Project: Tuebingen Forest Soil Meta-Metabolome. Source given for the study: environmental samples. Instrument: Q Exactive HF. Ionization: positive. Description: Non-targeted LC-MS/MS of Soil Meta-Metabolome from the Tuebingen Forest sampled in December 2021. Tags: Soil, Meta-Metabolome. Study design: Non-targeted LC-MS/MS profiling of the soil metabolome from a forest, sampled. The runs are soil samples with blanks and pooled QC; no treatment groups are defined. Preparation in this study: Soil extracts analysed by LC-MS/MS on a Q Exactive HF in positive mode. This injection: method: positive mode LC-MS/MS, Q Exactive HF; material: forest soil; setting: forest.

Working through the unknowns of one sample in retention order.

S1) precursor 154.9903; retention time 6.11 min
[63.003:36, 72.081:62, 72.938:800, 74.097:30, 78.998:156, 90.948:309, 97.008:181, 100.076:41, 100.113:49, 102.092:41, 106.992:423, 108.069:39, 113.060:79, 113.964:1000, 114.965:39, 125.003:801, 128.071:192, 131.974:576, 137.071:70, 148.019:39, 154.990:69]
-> Reads as iron adduct ion (FeC4H7N2O+). Confidence 0.90.

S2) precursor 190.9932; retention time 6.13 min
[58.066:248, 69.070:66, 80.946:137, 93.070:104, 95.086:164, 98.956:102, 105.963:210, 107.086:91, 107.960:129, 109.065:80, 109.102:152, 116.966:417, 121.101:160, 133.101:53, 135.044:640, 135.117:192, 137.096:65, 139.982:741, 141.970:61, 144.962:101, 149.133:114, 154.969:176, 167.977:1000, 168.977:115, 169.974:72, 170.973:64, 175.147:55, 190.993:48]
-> Reads as inorganic or metal-containing ion. Confidence 0.80.

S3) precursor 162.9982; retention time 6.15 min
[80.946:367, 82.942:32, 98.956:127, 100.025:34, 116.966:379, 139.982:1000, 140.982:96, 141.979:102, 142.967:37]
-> Reads as inorganic or metal-containing ion. Confidence 0.80.

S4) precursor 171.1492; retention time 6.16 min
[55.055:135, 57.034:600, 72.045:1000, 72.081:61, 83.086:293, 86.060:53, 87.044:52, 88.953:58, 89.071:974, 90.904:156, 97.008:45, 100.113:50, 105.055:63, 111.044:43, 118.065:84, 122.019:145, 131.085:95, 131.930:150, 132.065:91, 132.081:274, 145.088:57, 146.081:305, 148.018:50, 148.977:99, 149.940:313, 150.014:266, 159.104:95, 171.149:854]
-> C9H19N2O+; most likely C9H18N2O as [M+H]+. No structure assigned. Confidence 0.72.
Assigned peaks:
- 171.149: C9H19N2O+ (precursor)
- 100.113: C6H14N+ (loss of C3H5NO)
- 89.071: C3H9N2O+ (loss of C6H10)
- 86.060: C4H8NO+ (loss of C5H11N)
- 83.086: C6H11+ (loss of C3H8N2O)
- 72.081: C4H10N+ (loss of C5H9NO)
- 72.045: C3H6NO+ (loss of C6H13N)
- 57.034: C3H5O+ (loss of C6H14N2)
- 55.055: C4H7+ (loss of C5H12N2O)

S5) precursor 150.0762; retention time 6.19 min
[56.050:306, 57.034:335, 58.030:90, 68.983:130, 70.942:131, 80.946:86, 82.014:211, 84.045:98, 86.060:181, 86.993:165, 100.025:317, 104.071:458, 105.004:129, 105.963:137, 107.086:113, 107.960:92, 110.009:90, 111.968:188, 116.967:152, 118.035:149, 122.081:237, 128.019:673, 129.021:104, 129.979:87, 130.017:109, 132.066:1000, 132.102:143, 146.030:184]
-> C5H12NO4+; most likely C5H11NO4 as [M+H]+. No structure assigned.

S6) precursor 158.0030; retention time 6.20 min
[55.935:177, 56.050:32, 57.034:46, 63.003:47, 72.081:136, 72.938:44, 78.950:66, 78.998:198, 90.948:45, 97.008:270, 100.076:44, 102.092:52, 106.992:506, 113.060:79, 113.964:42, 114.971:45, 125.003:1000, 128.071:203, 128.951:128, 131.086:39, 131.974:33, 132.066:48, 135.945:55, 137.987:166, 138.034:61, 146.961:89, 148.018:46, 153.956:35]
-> Formula: undetermined. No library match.

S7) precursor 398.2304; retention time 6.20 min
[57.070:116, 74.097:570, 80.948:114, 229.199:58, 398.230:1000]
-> C22H33NNaO4+; most likely C22H33NO4 as [M+Na]+. No structure assigned. This scan alone may not settle the call. Confidence 0.81.
Assigned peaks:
- 398.230: C22H33NNaO4+ (precursor)
- 74.097: C4H12N+
- 57.070: C4H9+

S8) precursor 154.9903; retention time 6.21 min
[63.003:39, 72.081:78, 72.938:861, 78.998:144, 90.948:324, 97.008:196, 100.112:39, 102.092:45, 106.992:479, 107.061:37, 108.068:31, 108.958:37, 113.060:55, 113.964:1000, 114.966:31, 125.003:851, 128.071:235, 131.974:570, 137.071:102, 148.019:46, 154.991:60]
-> Reads as iron adduct ion (FeC4H7N2O+). Confidence 0.90.

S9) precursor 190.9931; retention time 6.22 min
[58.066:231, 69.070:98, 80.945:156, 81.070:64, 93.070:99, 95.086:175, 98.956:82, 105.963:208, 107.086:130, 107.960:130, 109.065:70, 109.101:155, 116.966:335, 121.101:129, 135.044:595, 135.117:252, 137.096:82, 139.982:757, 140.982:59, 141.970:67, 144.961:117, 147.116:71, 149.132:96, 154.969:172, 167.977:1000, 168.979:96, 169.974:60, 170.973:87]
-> Reads as inorganic or metal-containing ion. Confidence 0.80.

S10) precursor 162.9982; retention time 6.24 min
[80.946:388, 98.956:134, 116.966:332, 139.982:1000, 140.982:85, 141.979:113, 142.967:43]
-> Reads as inorganic or metal-containing ion. Confidence 0.80.

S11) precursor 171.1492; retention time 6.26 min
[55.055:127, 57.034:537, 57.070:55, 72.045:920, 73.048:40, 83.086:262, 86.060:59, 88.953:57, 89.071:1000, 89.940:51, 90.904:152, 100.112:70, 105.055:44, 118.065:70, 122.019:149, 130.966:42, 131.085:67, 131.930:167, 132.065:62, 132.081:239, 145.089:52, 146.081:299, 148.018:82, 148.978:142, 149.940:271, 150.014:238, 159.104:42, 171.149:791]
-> C9H19N2O+; most likely C9H18N2O as [M+H]+. No structure assigned. Confidence 0.72.
Assigned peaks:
- 171.149: C9H19N2O+ (precursor)
- 100.112: C6H14N+ (loss of C3H5NO)
- 89.071: C3H9N2O+ (loss of C6H10)
- 86.060: C4H8NO+ (loss of C5H11N)
- 83.086: C6H11+ (loss of C3H8N2O)
- 72.045: C3H6NO+ (loss of C6H13N)
- 57.070: C4H9+ (loss of C5H10N2O)
- 57.034: C3H5O+ (loss of C6H14N2)
- 55.055: C4H7+ (loss of C5H12N2O)

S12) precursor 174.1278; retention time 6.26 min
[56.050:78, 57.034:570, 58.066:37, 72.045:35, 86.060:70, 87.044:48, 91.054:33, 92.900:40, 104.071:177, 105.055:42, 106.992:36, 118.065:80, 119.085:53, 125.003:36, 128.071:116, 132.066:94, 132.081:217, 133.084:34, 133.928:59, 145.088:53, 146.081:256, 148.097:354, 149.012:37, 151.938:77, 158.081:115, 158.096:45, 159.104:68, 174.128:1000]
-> Best ion formula, uncertain: C12H16N+. Some main peaks are unassigned, so the spectrum may be mixed.

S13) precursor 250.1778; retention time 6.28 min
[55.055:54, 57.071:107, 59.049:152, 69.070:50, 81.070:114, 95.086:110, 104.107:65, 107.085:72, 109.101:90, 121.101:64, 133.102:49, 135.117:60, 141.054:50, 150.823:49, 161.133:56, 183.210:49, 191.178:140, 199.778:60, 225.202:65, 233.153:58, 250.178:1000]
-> C13H25NNaO2+; most likely C13H25NO2 as [M+Na]+. No structure assigned. This ion alone may not settle the call. Confidence 0.80.
Assigned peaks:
- 250.178: C13H25NNaO2+ (precursor)
- 161.133: C12H17+ (loss of CH8NNaO2)
- 135.117: C10H15+ (loss of C3H10NNaO2)
- 133.102: C10H13+ (loss of C3H12NNaO2)
- 121.101: C9H13+ (loss of C4H12NNaO2)
- 109.101: C8H13+ (loss of C5H12NNaO2)
- 107.085: C8H11+ (loss of C5H14NNaO2)
- 104.107: C5H14NO+ (loss of C8H11NaO)
- 95.086: C7H11+ (loss of C6H14NNaO2)
- 81.070: C6H9+ (loss of C7H16NNaO2)
- 69.070: C5H9+ (loss of C8H16NNaO2)
- 59.049: C3H7O+ (loss of C10H18NNaO)
- 57.071: C4H9+ (loss of C9H16NNaO2)
- 55.055: C4H7+ (loss of C9H18NNaO2)

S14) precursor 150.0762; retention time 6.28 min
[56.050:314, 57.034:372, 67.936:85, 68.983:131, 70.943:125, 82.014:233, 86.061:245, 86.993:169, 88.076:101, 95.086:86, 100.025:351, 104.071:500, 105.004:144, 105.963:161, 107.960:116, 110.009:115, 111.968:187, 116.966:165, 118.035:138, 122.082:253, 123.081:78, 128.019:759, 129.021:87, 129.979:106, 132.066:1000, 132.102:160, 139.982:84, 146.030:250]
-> C5H12NO4+; most likely C5H11NO4 as [M+H]+. No structure assigned.

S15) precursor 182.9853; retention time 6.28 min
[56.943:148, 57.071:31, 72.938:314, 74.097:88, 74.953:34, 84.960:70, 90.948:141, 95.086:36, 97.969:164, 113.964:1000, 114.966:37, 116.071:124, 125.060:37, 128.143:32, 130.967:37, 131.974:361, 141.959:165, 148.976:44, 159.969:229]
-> Reads as inorganic or metal-containing ion. Confidence 0.80.

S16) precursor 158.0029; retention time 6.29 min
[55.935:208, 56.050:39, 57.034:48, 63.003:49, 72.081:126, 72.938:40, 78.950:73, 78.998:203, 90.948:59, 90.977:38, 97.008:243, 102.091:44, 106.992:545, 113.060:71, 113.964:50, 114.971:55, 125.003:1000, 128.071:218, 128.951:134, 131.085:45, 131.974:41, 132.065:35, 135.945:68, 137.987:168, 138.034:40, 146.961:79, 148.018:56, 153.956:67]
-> Formula: undetermined. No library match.

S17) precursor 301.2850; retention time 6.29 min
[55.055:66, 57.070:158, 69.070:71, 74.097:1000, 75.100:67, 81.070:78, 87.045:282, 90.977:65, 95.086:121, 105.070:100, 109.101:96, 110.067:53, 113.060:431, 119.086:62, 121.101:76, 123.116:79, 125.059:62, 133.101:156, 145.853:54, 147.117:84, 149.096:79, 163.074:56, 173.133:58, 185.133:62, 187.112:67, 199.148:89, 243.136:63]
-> Best ion formula, uncertain: C17H37N2O2+. This scan alone may not settle the call. Confidence 0.76.
Assigned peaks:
- 149.096: C10H13O+ (loss of C7H24N2O)
- 147.117: C11H15+ (loss of C6H22N2O2)
- 133.101: C10H13+ (loss of C7H24N2O2)
- 125.059: C7H9O2+ (loss of C10H28N2)
- 123.116: C9H15+ (loss of C8H22N2O2)
- 121.101: C9H13+ (loss of C8H24N2O2)
- 119.086: C9H11+ (loss of C8H26N2O2)
- 113.060: C6H9O2+ (loss of C11H28N2)
- 109.101: C8H13+ (loss of C9H24N2O2)
- 105.070: C8H9+ (loss of C9H28N2O2)
- 95.086: C7H11+
- 87.045: C4H7O2+
- 81.070: C6H9+
- 74.097: C4H12N+
- 69.070: C5H9+
- 57.070: C4H9+
- 55.055: C4H7+

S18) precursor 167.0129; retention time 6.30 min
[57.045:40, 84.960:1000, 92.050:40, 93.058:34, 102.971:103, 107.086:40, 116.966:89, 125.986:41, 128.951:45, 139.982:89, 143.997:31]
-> Reads as inorganic or metal-containing ion. Confidence 0.80.

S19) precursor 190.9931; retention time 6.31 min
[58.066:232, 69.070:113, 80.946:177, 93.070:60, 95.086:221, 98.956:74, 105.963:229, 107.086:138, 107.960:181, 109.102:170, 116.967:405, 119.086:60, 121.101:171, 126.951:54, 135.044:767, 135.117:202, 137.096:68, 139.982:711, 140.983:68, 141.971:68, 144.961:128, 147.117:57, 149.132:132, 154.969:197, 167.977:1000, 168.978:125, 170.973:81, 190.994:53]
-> Reads as inorganic or metal-containing ion. Confidence 0.80.
